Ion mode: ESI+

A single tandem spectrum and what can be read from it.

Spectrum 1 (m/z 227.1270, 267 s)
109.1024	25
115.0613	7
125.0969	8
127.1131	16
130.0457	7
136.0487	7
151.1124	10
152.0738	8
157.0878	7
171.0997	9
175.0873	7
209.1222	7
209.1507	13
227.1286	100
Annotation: Tentative composition C12H19O4+. May be an in-source fragment.
